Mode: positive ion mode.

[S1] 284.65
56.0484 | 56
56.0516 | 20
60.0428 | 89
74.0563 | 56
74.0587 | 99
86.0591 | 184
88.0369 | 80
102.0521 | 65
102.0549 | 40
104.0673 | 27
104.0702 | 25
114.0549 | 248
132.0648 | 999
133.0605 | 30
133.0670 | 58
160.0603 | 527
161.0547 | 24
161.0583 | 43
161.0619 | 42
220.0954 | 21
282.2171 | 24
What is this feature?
Formula: undetermined. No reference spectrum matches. Retention 571 s.

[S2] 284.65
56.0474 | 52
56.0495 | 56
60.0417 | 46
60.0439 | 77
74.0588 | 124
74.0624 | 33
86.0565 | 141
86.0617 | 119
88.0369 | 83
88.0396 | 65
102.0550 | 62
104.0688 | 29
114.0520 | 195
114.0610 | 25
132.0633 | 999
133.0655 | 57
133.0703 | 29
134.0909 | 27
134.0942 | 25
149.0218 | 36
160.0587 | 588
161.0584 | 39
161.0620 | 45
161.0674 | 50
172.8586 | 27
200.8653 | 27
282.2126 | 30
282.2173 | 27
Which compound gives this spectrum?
Fragments with one fitting formula: 56.0495 C3H6N+. Formula: undetermined. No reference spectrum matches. Retention 572 s.

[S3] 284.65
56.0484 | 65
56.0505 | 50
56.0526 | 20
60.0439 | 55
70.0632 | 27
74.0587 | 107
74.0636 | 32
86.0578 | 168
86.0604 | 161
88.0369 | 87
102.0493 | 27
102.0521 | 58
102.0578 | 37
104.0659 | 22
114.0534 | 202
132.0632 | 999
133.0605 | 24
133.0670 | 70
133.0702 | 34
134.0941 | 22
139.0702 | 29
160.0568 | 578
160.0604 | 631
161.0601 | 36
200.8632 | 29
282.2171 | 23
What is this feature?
Formula: undetermined. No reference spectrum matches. Retention 570 s.

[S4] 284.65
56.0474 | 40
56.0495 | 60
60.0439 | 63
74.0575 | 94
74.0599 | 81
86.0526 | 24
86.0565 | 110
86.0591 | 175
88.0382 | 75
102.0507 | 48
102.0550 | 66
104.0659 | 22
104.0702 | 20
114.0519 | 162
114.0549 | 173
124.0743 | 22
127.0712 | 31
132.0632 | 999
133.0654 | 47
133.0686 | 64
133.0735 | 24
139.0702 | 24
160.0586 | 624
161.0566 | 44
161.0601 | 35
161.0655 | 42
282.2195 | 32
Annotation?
Fragments with one fitting formula: 74.0599 C3H8NO+, 56.0495 C3H6N+. Formula: undetermined. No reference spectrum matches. Retention 569 s.

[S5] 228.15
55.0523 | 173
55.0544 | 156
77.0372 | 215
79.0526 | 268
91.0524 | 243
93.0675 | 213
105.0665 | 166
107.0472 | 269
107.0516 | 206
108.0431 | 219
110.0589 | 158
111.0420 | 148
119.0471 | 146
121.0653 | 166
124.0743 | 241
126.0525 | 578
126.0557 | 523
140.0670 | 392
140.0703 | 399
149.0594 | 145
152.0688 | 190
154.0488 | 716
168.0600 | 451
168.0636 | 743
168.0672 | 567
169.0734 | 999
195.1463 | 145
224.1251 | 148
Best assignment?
Fragments with one fitting formula: 55.0544 C4H7+. Formula: undetermined. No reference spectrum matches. Retention 570 s.

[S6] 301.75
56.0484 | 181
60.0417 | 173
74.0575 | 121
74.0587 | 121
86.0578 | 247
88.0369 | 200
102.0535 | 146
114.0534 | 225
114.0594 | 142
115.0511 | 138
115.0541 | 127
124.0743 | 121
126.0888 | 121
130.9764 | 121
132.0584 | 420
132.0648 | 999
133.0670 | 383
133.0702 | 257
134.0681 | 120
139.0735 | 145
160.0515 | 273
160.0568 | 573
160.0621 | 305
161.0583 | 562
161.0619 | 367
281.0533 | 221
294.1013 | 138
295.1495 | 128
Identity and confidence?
Formula: undetermined. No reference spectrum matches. Retention 569 s.

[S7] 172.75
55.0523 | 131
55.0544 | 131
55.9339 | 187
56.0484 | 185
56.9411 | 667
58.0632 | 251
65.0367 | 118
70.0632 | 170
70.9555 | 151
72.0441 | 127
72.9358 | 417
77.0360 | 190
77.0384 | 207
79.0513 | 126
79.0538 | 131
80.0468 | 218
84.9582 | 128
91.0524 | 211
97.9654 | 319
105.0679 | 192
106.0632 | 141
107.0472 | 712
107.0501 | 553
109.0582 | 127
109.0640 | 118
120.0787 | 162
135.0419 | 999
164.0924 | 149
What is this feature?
Formula: undetermined. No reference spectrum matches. Retention 571 s.

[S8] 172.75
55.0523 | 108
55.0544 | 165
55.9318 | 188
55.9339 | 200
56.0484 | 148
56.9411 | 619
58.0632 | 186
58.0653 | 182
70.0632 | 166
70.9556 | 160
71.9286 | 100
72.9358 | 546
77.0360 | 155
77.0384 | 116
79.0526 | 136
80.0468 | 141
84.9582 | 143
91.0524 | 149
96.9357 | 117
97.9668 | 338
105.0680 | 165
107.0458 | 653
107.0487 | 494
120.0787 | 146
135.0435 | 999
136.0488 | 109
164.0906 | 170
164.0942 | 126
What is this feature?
Formula: undetermined. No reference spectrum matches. Retention 570 s.

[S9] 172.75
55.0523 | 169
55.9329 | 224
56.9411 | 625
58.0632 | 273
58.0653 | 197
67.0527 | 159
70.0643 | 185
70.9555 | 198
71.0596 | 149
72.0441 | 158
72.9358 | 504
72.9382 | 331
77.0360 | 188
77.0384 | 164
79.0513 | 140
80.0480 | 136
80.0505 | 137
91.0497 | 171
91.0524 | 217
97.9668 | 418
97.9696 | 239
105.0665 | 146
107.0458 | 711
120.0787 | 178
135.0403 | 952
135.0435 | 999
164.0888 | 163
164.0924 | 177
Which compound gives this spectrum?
Formula: undetermined. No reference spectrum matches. Retention 571 s.

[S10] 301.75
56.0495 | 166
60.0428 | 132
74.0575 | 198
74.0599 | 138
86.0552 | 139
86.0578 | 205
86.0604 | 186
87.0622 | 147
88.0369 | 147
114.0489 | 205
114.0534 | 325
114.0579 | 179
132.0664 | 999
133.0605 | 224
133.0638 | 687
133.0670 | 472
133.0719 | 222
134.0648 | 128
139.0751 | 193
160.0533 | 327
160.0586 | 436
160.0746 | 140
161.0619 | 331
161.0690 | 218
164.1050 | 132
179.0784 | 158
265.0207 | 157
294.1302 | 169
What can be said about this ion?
Fragments with one fitting formula: 86.0604 C4H8NO+, 74.0599 C3H8NO+, 56.0495 C3H6N+. Formula: undetermined. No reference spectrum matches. Retention 570 s.

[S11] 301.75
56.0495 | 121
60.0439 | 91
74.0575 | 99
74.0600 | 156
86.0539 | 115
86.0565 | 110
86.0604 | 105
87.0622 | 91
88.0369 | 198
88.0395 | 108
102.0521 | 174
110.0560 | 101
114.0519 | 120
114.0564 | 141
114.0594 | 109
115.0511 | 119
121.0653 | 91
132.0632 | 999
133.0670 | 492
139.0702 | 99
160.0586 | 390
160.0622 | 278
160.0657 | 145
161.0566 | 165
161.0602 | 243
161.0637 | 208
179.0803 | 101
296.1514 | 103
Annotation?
Fragments with one fitting formula: 88.0395 C3H6NO2+, 86.0604 C4H8NO+, 74.0600 C3H8NO+, 56.0495 C3H6N+. Formula: undetermined. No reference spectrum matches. Retention 569 s.

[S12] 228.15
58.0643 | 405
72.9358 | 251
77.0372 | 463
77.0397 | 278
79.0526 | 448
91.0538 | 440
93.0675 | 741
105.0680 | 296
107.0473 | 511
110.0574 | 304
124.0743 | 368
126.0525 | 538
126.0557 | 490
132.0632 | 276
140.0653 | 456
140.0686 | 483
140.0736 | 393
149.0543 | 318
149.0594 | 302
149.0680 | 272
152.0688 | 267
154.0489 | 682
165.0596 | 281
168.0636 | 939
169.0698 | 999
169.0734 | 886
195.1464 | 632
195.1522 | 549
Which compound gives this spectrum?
Formula: undetermined. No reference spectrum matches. Retention 569 s.

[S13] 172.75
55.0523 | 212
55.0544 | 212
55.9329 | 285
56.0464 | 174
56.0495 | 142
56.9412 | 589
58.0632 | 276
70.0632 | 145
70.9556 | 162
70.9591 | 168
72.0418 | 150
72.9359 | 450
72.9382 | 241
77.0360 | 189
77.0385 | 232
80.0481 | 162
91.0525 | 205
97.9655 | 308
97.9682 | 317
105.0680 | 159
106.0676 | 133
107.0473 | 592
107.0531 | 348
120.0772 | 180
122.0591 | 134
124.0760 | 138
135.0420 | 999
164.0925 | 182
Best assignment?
Formula: undetermined. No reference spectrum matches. Retention 572 s.

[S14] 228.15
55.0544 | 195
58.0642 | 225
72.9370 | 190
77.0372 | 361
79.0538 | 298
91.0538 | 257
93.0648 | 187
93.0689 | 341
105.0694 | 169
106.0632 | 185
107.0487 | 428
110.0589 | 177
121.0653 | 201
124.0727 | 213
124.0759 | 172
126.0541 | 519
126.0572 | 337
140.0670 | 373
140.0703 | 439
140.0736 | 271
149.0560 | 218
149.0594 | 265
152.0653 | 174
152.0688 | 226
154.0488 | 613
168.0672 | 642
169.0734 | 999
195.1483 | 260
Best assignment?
Fragments with one fitting formula: 79.0538 C6H7+, 55.0544 C4H7+. Formula: undetermined. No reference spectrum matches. Retention 569 s.

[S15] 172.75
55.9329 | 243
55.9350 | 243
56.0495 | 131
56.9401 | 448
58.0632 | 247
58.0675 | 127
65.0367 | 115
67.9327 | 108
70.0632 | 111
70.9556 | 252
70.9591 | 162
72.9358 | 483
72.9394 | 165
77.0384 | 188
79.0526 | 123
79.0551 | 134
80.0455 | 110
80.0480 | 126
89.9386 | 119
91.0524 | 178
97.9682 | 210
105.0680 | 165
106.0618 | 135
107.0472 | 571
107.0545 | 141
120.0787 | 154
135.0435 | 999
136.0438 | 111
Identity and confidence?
Formula: undetermined. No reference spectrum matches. Retention 569 s.

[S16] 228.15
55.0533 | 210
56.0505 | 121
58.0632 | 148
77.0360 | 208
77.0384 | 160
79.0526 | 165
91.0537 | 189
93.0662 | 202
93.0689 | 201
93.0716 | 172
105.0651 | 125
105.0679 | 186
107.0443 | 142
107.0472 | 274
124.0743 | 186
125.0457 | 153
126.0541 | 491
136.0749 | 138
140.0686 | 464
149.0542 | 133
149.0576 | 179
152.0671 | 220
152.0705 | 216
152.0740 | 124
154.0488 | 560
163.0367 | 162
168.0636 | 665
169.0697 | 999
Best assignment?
Fragments with one fitting formula: 77.0384 C6H5+. Formula: undetermined. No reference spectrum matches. Retention 571 s.

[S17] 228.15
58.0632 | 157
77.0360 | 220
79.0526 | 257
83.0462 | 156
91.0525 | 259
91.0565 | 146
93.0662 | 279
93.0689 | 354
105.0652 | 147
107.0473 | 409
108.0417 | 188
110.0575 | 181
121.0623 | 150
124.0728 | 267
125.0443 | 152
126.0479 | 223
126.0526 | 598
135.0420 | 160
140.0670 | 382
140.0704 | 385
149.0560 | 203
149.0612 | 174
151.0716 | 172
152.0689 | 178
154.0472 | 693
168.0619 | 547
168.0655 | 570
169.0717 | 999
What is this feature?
Formula: undetermined. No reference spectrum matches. Retention 572 s.

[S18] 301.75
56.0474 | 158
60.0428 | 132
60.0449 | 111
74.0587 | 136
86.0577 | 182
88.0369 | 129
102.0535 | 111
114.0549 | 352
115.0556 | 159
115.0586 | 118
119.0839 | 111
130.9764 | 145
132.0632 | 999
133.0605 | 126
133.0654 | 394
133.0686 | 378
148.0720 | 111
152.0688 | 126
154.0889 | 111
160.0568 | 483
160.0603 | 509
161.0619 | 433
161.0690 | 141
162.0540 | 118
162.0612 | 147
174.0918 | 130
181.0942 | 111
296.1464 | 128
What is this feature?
Formula: undetermined. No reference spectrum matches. Retention 571 s.

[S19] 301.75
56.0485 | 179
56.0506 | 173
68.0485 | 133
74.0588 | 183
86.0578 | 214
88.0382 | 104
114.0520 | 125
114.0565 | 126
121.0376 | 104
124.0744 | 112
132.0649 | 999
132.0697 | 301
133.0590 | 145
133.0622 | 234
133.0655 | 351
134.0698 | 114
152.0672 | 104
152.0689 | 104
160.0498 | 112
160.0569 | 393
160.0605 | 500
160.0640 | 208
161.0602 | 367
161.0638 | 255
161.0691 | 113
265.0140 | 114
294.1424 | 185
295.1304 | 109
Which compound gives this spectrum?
Formula: undetermined. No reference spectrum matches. Retention 572 s.

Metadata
Species named by the depositors: Water
Study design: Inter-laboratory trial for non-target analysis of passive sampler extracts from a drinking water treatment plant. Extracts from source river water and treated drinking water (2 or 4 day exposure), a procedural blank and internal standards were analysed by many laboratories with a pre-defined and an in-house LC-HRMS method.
Material: drinking water passive sampler extract
Method: in-house method, reversed-phase LC-HRMS
Keywords: Network
Repository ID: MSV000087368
